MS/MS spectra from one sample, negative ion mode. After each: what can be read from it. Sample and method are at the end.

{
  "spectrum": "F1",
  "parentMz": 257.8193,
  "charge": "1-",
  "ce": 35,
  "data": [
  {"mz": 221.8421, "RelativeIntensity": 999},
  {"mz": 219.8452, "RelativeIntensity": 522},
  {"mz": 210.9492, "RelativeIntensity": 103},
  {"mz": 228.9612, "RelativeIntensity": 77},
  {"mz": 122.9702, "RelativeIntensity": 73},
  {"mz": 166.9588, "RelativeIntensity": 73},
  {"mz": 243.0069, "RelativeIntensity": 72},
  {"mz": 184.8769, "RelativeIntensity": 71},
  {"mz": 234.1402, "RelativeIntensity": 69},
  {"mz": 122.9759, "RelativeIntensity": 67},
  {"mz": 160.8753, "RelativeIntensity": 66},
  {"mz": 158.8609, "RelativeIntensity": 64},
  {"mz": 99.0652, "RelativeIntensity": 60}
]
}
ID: Likely inorganic or metal-containing ion. It comes off at 4.3 min.

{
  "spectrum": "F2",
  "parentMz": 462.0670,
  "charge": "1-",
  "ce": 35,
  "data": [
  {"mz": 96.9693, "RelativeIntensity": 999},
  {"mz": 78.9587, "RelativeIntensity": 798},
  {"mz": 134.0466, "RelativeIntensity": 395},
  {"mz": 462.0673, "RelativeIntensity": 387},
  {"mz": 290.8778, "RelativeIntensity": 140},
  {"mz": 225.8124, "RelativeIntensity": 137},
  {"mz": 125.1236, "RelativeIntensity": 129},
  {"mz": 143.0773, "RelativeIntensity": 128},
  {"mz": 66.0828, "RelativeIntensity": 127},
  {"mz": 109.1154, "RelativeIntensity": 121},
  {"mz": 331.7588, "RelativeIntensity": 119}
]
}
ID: Ion C14H17N5O11P-, likely [M-H]- of C14H18N5O11P; structure open. Class: Purine nucleotides. It comes off at 4.3 min.
Structure candidates for C14H18N5O11P [M-H]-, most likely first: N(6)-(1,2-dicarboxyethyl)-AMP, O=C(O)CC(Nc1ncnc2c1ncn2C1OC(COP(=O)(O)O)C(O)C1O)C(=O)O, p=23%; Nc1ncnc2c1ncn2C1OC(COP(=O)(O)OC(=O)C(O)CC(=O)O)C(O)C1O (in silico), p=4%; Nc1ncnc2c1ncn2C1OC(COP(=O)(O)O)C(OC(=O)C(O)CC(=O)O)C1O (in silico), p=3%; not listed, p=70%
Annotated peaks: 78.9587: O3P-; 96.9693: H2O4P-; 462.0673: C14H17N5O11P- precursor

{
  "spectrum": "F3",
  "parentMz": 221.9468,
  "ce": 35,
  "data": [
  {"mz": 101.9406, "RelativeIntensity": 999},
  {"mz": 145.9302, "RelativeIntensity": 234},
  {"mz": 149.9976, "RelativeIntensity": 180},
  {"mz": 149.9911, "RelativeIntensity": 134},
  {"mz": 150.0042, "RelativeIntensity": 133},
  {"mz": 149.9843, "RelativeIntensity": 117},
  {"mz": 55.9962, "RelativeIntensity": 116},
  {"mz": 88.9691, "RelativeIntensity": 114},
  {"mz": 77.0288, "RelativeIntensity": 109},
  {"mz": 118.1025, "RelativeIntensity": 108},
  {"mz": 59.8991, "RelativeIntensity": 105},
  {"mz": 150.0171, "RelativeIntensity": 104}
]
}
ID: Likely inorganic or metal-containing ion. It comes off at 4.3 min.

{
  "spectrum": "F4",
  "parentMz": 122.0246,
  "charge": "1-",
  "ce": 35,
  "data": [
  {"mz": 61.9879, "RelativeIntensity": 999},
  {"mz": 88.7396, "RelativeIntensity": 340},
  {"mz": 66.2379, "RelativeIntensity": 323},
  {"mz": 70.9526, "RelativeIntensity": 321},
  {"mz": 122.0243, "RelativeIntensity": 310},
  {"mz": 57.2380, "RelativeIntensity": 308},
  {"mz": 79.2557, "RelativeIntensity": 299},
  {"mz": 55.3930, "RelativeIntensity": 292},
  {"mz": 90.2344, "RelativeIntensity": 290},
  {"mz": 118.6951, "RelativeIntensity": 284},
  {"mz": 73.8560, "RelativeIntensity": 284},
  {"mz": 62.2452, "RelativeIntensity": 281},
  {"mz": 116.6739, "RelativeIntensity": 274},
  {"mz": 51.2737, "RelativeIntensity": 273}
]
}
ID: Tentative composition C6H4NO2-. This scan alone may not settle the call. Some main peaks are unassigned, so the spectrum may be mixed. It comes off at 4.3 min.

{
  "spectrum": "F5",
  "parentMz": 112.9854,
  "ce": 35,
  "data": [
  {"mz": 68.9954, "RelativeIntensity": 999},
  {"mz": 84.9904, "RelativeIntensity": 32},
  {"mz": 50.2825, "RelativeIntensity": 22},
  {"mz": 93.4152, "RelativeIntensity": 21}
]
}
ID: Tentatively Trifluoroacetic acid, O=C(O)C(F)(F)F (C2HF3O2, [M-H]-). Class: Carboxylic acids and derivatives. It comes off at 4.3 min.
Structure candidates for C2HF3O2 [M-H]-, most likely first: Trifluoroacetic acid, O=C(O)C(F)(F)F, p=60%; not listed, p=40%
Annotated peaks: 68.9954: CF3- (loss of CO2)

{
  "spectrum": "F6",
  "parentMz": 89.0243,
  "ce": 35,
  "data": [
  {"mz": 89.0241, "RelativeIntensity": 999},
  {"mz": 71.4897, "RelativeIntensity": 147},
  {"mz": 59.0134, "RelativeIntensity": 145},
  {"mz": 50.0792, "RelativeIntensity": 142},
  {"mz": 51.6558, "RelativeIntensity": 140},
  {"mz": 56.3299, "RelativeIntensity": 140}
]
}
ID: The ion is C3H5O3-. This scan alone may not settle the call. It comes off at 4.3 min.

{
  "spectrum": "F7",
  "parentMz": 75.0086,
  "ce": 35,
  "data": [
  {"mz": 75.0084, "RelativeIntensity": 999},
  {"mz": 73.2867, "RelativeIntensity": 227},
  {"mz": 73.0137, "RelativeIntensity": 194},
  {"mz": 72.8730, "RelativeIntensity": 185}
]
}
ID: The ion is C2H3O3-. This scan alone may not settle the call. It comes off at 4.3 min.

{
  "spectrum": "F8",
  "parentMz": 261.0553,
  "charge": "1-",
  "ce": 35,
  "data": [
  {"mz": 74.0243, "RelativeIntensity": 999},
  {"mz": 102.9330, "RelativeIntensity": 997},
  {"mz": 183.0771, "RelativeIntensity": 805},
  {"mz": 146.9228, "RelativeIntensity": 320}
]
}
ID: Ion C9H13N2O5S-, likely [M-H]- of C9H14N2O5S; structure open. Class: Carboxylic acids and derivatives. This scan alone may not settle the call. It comes off at 4.4 min.
Structure candidates for C9H14N2O5S [M-H]-, most likely first: O=C(O)CNC(=O)C1CCSCC(C(=O)O)N1 (in silico), p=12%; 2-(1,3-thiazolidine-4-carbonylamino)pentanedioic acid, O=C(O)CCC(NC(=O)C1CSCN1)C(=O)O, p=3%; not listed, p=85%
Annotated peaks: 74.0243: C2H4NO2-; 183.0771: C8H11N2O3- (loss of CH2O2S)

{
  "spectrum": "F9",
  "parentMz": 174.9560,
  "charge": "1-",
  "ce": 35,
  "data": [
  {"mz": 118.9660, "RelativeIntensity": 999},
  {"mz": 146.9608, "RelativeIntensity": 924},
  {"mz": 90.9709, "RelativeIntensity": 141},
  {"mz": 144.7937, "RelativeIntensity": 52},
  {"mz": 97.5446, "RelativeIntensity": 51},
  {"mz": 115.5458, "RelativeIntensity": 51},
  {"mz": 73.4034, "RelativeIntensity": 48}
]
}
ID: Likely calcium adduct ion: CaC3H3O6-. It comes off at 4.4 min.

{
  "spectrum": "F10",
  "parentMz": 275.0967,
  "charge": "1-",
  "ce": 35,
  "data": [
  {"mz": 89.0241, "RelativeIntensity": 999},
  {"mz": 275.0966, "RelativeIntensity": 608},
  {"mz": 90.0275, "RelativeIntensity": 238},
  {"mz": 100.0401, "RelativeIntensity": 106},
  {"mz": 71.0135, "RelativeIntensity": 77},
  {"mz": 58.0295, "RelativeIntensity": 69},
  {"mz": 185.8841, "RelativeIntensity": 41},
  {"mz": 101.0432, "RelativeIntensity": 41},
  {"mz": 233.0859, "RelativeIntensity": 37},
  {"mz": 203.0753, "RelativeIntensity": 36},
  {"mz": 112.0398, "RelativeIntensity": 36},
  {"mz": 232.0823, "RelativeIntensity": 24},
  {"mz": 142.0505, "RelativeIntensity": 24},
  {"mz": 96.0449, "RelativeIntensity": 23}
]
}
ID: Ion C11H16NO7-, likely [M-H]- of C11H17NO7; structure open. What was isolated is the M+1 isotope of that ion. It comes off at 4.4 min.

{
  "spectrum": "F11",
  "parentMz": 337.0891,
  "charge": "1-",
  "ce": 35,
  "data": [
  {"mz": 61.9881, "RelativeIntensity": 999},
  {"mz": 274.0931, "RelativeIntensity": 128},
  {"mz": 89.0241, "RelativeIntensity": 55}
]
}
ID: Tentative composition C11H17N2O10-. It comes off at 4.4 min.
Annotated peaks: 89.0241: C3H5O3-

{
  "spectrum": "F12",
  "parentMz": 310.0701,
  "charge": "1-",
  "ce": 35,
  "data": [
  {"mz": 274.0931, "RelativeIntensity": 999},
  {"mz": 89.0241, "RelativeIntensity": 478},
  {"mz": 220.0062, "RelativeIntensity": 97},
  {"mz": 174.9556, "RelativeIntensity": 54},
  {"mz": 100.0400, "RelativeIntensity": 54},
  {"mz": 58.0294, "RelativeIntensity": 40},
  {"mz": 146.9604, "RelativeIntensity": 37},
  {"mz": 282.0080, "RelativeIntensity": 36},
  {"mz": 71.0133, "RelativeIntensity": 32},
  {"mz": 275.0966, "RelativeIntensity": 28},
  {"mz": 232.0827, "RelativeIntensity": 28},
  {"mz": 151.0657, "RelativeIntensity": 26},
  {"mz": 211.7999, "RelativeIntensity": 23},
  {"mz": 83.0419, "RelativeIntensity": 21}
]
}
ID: Ion C11H17ClNO7-, likely [M+Cl]- of C11H17NO7; structure open. It comes off at 4.4 min.
Structure candidates for C11H17NO7 [M+Cl]-, most likely first: CC(O)=NC1C2OCC(O2)C(O)C1OC(C)C(=O)O, p=48%; CC(=O)NC1C2COC(O2)C(O)C1OC(C)C(=O)O, p=3%; not listed, p=49%
Annotated peaks: 58.0294: C2H4NO-; 89.0241: C3H5O3-; 100.0400: C4H6NO2-; 274.0931: C11H16NO7- (loss of HCl)

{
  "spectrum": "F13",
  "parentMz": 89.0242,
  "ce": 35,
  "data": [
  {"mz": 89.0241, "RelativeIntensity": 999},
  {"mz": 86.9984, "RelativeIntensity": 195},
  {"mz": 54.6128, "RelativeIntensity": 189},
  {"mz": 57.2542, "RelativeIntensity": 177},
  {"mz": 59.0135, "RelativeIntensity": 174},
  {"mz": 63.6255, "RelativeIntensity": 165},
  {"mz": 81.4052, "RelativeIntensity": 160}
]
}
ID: Tentative composition C3H5O3-. May be an in-source fragment. It comes off at 4.4 min.

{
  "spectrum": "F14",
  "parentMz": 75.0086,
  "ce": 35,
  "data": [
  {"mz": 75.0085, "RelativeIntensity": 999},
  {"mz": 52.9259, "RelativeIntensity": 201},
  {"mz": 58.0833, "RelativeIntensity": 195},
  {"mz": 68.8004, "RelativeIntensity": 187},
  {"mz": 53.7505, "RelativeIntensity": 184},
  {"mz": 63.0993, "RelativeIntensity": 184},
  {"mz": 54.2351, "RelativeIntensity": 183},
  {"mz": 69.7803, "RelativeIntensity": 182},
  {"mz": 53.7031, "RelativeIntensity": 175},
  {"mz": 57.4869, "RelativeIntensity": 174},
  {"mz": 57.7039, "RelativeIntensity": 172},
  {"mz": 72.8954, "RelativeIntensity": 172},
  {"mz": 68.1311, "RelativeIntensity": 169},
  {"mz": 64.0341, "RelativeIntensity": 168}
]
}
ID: The ion is C2H3O3-. This scan alone may not settle the call. Some main peaks are unassigned, so the spectrum may be mixed. It comes off at 4.4 min.

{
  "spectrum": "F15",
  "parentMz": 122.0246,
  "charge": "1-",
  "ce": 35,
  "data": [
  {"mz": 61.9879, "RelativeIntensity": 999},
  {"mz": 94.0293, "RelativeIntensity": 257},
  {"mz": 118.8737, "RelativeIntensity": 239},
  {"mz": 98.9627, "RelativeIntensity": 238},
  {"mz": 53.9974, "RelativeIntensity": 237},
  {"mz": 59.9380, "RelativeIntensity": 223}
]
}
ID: Tentative composition C6H4NO2-. This scan alone may not settle the call. Some main peaks are unassigned, so the spectrum may be mixed. It comes off at 4.5 min.

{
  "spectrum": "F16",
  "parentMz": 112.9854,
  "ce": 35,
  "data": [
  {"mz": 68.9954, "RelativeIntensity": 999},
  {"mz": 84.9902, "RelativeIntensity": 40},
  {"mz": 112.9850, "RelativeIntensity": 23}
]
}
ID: Tentatively Trifluoroacetic acid, O=C(O)C(F)(F)F (C2HF3O2, [M-H]-). Class: Carboxylic acids and derivatives. It comes off at 4.5 min.
Structure candidates for C2HF3O2 [M-H]-, most likely first: Trifluoroacetic acid, O=C(O)C(F)(F)F, p=51%; not listed, p=49%
Annotated peaks: 68.9954: CF3- (loss of CO2); 84.9902: CF3O- (loss of CO); 112.9850: C2F3O2- precursor

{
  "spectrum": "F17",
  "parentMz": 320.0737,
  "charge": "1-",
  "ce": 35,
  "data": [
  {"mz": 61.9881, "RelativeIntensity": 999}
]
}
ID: Tentative formulas, best first: C10H14N3O9- (57% of fragment height). It comes off at 4.5 min.

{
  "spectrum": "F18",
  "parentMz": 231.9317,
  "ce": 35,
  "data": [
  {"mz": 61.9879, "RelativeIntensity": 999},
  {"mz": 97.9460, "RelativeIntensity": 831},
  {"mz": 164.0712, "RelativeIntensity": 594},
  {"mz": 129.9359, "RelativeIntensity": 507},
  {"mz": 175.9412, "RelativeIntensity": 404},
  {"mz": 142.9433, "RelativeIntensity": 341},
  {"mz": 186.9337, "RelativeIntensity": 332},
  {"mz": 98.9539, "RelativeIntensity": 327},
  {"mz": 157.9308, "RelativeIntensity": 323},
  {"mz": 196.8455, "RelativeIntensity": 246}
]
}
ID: Likely inorganic or metal-containing ion. It comes off at 4.5 min.

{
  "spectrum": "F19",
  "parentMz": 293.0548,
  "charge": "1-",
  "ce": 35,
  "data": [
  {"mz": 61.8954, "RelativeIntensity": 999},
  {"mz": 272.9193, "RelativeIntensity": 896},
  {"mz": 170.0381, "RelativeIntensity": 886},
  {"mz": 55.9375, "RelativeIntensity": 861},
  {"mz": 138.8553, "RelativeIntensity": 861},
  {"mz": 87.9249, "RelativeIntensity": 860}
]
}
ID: Likely inorganic or metal-containing ion. It comes off at 4.5 min.

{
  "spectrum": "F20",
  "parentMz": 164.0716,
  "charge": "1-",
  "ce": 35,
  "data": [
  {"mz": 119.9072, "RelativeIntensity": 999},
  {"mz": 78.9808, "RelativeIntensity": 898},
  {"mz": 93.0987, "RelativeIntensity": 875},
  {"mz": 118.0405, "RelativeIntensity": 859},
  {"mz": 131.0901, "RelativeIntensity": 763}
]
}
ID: Tentative composition C9H10NO2-. Some main peaks are unassigned, so the spectrum may be mixed. It comes off at 4.5 min.

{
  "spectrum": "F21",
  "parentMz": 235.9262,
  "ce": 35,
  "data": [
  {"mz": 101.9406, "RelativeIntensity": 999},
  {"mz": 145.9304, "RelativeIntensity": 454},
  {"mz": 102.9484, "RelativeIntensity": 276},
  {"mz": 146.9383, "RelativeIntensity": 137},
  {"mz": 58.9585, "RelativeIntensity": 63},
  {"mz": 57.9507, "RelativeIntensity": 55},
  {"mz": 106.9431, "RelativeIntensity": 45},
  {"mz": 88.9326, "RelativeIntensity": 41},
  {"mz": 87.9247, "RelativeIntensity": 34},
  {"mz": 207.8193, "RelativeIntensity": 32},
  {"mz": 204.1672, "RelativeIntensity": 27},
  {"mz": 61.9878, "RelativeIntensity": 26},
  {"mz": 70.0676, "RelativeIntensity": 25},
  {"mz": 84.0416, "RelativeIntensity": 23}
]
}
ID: Likely inorganic or metal-containing ion. It comes off at 4.5 min.

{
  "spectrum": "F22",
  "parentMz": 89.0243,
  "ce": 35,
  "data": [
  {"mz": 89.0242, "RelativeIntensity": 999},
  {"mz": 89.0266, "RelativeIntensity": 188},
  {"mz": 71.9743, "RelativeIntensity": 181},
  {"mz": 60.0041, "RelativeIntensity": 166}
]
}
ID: Tentative composition C3H5O3-. May be an in-source fragment. It comes off at 4.5 min.

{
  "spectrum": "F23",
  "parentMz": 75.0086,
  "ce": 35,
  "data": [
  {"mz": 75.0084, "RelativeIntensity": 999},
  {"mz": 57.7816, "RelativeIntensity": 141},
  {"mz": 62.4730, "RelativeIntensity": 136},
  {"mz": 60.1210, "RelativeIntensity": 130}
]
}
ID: The ion is C2H3O3-. This scan alone may not settle the call. It comes off at 4.5 min.

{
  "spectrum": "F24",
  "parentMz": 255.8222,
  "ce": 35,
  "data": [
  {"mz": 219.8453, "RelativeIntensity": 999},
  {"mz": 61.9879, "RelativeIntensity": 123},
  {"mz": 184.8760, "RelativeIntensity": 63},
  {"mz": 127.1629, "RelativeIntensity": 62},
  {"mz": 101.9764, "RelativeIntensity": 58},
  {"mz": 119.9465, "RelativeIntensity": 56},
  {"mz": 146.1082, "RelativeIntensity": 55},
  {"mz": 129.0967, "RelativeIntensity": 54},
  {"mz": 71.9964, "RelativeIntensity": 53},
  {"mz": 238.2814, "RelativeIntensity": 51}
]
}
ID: Likely inorganic or metal-containing ion. It comes off at 4.5 min.

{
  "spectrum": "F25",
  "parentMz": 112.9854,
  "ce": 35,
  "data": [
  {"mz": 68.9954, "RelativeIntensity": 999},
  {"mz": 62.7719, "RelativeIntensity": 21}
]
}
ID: Tentatively Trifluoroacetic acid, O=C(O)C(F)(F)F (C2HF3O2, [M-H]-). Class: Carboxylic acids and derivatives. It comes off at 4.5 min.
Structure candidates for C2HF3O2 [M-H]-, most likely first: Trifluoroacetic acid, O=C(O)C(F)(F)F, p=60%; not listed, p=40%
Annotated peaks: 68.9954: CF3- (loss of CO2)

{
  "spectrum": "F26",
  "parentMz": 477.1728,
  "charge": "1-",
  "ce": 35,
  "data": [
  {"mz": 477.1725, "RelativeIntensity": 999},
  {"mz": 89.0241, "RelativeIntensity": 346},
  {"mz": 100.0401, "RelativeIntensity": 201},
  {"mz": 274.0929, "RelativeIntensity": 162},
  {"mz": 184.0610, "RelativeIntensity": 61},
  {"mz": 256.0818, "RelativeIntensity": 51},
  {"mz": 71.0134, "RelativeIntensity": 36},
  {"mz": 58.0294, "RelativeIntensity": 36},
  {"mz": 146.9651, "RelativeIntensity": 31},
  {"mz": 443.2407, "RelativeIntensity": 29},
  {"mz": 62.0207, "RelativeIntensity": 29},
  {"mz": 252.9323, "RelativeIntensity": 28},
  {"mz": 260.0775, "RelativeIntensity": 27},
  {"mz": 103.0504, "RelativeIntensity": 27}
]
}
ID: Tentatively (NAG)(anNAM)-None, CC(=O)NC1C(OC2C3COC(O3)C(NC(C)=O)C2OC(C)C(=O)O)OC(CO)C(O)C1O (C19H30N2O12, [M-H]-). It comes off at 4.5 min.
Structure candidates for C19H30N2O12 [M-H]-, most likely first: (NAG)(anNAM)-None, CC(=O)NC1C(OC2C3COC(O3)C(NC(C)=O)C2OC(C)C(=O)O)OC(CO)C(O)C1O, p=64%; not listed, p=36%
Annotated peaks: 58.0294: C2H4NO-; 71.0134: C3H3O2-; 89.0241: C3H5O3-; 100.0401: C4H6NO2-; 103.0504: C3H7N2O2-; 184.0610: C8H10NO4-; 256.0818: C11H14NO6-; 260.0775: C10H14NO7-; 274.0929: C11H16NO7-; 477.1725: C19H29N2O12- precursor

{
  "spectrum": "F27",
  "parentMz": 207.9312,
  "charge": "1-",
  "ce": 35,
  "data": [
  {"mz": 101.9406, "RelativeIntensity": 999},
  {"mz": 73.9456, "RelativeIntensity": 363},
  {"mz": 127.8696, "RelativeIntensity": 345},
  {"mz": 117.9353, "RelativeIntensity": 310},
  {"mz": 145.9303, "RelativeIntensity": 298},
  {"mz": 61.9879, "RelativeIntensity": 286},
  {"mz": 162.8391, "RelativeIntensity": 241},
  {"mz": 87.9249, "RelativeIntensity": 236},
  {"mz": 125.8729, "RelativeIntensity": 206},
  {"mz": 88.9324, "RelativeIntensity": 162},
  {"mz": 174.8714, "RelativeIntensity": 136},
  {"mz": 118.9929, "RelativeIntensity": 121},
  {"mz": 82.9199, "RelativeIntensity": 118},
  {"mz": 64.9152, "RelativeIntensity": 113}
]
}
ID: Likely inorganic or metal-containing ion. It comes off at 4.5 min.

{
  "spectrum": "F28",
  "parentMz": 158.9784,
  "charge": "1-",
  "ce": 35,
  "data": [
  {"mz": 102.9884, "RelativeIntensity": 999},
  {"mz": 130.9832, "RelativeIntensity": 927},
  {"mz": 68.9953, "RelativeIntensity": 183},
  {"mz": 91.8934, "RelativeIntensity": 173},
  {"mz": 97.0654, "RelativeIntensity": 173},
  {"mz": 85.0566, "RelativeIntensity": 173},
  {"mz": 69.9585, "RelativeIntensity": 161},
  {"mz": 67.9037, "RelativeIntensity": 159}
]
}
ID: Neutral losses: CO to 130.9832. It comes off at 4.6 min.

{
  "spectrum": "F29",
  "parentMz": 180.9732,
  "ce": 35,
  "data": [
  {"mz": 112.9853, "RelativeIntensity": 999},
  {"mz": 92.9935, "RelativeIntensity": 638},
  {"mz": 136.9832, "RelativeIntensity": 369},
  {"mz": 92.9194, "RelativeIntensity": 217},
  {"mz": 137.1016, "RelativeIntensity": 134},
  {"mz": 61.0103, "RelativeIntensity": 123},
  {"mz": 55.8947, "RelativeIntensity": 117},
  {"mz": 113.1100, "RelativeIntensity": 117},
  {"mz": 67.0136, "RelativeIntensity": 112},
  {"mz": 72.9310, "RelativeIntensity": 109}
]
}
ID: Likely inorganic or metal-containing ion. It comes off at 4.6 min.

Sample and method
Source: Vibrio cholerae
MS platform: Thermo Fusion Orbitrap
Study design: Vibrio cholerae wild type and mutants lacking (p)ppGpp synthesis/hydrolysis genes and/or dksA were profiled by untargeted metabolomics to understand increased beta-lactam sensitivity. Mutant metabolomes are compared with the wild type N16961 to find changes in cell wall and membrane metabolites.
Sample metadata: material: bacterial cells; method: rp neg; strain: N16961 background; factor: mutanat; sample source: Bacterial origin
Title: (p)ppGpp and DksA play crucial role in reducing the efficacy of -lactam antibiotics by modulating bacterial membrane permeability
